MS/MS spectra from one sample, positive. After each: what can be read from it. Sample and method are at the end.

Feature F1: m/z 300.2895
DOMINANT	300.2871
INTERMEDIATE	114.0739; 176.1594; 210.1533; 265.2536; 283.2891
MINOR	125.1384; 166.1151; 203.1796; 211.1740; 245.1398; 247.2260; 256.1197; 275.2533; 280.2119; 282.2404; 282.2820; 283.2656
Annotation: The ion is C18H38NO2+. tR 7.2 min.

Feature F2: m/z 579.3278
DOMINANT	262.9937 [C8H8O8P+]
INTERMEDIATE	180.9883 [C4H6O6P+]; 216.9890 [C7H6O6P+]; 219.0022; 234.9989 [C7H8O7P+]; 237.0493; 244.9830 [C8H6O7P+]; 263.9983; 449.1896 [C20H34O9P+ (loss of C8H18O)]; 505.2558 [C24H42O9P+ (loss of C4H10O)]; 523.2667 [C24H44O10P+ (loss of C4H8)]; 579.3298 [C28H52O10P+ precursor]
MINOR	281.0002; 319.0590; 375.1177; 393.1318 [C16H26O9P+ (loss of C12H26O)]; 450.2000; 506.2450
Annotation: Ion formula probably C28H52O10P+. tR 7.5 min.

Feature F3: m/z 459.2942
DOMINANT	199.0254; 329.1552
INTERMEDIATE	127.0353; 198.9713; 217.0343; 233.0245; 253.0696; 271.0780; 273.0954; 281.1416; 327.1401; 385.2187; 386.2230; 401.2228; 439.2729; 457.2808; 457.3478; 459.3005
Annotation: Ion formula probably C24H43O8+. A better scan would help confirm this. Much of the strong signal is not assigned to this ion. tR 7.5 min.

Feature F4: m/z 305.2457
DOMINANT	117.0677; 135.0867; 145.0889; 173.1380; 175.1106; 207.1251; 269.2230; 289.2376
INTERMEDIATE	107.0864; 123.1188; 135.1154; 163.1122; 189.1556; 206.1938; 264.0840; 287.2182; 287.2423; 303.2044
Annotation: The ion is C20H33O2+. A better scan would help confirm this. Much of the strong signal is not assigned to this ion. tR 7.3 min.

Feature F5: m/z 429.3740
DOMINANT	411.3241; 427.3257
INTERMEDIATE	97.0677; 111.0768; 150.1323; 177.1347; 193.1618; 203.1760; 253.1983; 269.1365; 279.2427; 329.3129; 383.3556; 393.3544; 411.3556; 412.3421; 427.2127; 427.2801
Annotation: Ion formula probably C29H49O2+. A better scan would help confirm this. Much of the strong signal is not assigned to this ion. tR 7.6 min.

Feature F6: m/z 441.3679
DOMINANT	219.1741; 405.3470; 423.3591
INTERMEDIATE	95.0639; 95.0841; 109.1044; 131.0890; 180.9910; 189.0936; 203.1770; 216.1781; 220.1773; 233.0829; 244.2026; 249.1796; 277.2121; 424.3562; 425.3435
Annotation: Ion formula probably C30H49O2+. A better scan would help confirm this. Much of the strong signal is not assigned to this ion. tR 7.5 min.

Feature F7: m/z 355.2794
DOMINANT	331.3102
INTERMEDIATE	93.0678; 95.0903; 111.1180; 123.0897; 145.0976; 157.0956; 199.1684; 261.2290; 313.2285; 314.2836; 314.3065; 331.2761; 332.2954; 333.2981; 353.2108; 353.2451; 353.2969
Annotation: Ion formula probably C21H39O4+. A better scan would help confirm this. tR 7.5 min.

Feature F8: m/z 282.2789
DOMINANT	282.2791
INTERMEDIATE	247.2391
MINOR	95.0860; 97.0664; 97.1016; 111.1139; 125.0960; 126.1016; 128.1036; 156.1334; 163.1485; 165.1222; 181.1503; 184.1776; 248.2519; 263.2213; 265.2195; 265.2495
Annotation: Ion formula probably C18H36NO+. tR 7.2 min.

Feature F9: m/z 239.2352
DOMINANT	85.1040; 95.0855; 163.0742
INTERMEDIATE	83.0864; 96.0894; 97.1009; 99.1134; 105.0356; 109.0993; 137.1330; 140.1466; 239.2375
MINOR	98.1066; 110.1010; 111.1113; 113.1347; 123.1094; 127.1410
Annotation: The ion is C16H31O+. A better scan would help confirm this. Much of the strong signal is not assigned to this ion. tR 7.6 min.

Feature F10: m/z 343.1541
DOMINANT	163.0751 [C10H11O2+ (loss of C10H12O3)]
INTERMEDIATE	105.0338 [C7H5O+]; 164.0826
MINOR	84.0743; 163.0223
Annotation: Tentatively Di(propylene glycol) dibenzoate, CC(COCC(C)OC(=O)c1ccccc1)OC(=O)c1ccccc1 (C20H22O5, [M+H]+). A better scan would help confirm this. tR 7.4 min.
Candidates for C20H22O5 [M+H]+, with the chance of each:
  Di(propylene glycol) dibenzoate, CC(COCC(C)OC(=O)c1ccccc1)OC(=O)c1ccccc1 58%
  2-(2-benzoyloxypropoxy)propyl benzoate, CC(COC(=O)c1ccccc1)OCC(C)OC(=O)c1ccccc1 5%
  3-(3-benzoyloxypropoxy)propyl benzoate, O=C(OCCCOCCCOC(=O)c1ccccc1)c1ccccc1 5%
  other 32%

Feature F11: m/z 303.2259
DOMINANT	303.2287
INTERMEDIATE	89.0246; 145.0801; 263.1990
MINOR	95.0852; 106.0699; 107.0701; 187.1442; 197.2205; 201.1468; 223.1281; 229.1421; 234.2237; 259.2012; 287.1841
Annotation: The ion is C18H32NaO2+. Another ion of the same compound would help confirm this. tR 7.3 min.

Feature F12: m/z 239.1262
DOMINANT	163.0768 [C10H11O2+ (loss of C3H8O2)]
INTERMEDIATE	105.0208; 105.0368; 109.1009 [C8H13+ (loss of C5H6O4)]; 117.0909 [C6H13O2+ (loss of C7H6O2)]; 163.0418; 165.0570
MINOR	137.1303; 163.0162; 164.0730; 211.1052; 223.1325
Annotation: Likely formula C13H18O4 ([M+H]+, ion C13H19O4+). A better scan would help confirm this. tR 7.2 min.

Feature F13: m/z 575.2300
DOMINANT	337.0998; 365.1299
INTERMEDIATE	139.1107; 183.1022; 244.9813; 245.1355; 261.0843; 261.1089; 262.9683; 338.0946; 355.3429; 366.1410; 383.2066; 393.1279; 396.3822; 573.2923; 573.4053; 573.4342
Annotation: Ion formula probably C31H36NaO9+. A better scan would help confirm this. tR 7.5 min.

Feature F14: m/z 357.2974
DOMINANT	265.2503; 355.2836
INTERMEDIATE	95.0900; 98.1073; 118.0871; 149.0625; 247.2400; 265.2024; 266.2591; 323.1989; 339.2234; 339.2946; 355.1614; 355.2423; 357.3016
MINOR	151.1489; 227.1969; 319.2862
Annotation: Ion formula probably C21H41O4+. tR 7.3 min.

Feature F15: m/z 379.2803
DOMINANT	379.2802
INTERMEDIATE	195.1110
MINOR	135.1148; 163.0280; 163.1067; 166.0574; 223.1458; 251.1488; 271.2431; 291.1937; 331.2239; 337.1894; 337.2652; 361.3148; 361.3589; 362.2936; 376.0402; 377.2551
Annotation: The ion is C21H40NaO4+. Another ion of the same compound would help confirm this. tR 7.3 min.

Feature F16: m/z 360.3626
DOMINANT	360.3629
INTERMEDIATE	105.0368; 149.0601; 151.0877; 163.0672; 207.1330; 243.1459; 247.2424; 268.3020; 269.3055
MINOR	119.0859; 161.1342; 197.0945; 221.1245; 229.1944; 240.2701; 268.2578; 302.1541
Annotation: The ion is C25H46N+. A better scan would help confirm this. tR 7.4 min.

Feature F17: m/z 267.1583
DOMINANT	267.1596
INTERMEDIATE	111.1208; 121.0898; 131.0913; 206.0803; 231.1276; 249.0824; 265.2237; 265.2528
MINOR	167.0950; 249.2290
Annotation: Ion formula probably C15H23O4+. A better scan would help confirm this. tR 7.3 min.

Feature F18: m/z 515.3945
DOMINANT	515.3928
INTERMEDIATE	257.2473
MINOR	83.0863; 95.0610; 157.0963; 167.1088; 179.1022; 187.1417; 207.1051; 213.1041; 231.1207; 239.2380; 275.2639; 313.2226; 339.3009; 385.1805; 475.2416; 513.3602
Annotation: Fragments with one fitting formula: 95.0610 C5H7N2+, 83.0863 C6H11+. No confident formula. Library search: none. tR 7.6 min.

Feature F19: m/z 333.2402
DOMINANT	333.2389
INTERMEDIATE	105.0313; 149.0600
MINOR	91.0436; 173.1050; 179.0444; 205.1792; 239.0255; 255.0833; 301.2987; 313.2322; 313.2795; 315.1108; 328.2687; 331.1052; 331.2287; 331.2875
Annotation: The ion is C19H34NaO3+. Another ion of the same compound would help confirm this. tR 7.3 min.

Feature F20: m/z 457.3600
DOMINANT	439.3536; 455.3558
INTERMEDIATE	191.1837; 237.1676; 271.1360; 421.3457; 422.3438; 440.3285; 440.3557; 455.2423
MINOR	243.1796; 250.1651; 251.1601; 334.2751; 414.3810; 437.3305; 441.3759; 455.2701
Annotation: Neutral losses: H2O to 439.3536. No confident formula. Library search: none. tR 7.3 min.

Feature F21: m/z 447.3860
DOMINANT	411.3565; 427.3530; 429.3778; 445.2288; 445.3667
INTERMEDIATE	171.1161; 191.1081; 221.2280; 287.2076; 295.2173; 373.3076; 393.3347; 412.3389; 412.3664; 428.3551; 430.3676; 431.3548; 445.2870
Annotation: Ion formula probably C29H51O3+. A better scan would help confirm this. tR 7.6 min.

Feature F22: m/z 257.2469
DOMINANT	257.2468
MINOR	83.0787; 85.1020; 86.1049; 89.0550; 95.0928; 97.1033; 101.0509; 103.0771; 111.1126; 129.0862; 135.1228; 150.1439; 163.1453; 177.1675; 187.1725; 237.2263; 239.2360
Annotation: Ion formula probably C16H33O2+. tR 7.6 min.

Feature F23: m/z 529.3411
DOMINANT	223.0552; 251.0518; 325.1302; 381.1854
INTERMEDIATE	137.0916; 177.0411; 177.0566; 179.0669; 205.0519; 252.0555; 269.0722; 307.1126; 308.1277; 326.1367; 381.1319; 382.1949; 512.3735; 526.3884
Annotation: Ion formula probably C28H49O9+. A better scan would help confirm this. Much of the strong signal is not assigned to this ion. tR 7.6 min.

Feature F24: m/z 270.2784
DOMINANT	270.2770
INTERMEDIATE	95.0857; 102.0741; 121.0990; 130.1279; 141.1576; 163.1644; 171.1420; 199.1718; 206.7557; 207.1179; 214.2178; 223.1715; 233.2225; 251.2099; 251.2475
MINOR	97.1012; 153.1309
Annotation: Neutral losses: C4H8 to 214.2178. Fragments with one fitting formula: 97.1012 C7H13+. No confident formula. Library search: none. tR 7.4 min.

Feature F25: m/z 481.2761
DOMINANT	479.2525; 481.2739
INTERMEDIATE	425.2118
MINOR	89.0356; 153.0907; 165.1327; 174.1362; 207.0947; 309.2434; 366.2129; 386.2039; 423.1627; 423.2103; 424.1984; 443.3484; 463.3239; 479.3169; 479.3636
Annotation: Ion formula probably C24H42NaO8+. Another ion of the same compound would help confirm this. tR 7.5 min.

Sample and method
Organism: Homo sapiens
MS platform: maXis
Study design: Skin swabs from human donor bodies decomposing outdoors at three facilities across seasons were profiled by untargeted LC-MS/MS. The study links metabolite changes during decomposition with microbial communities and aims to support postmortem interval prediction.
Sample metadata: clinical group: deceased; material: skin swab; method: reverse phase C18, positive ESI, maXis II; extract: 80% methanol; treatment: decomposition of donor body outdoors
Project: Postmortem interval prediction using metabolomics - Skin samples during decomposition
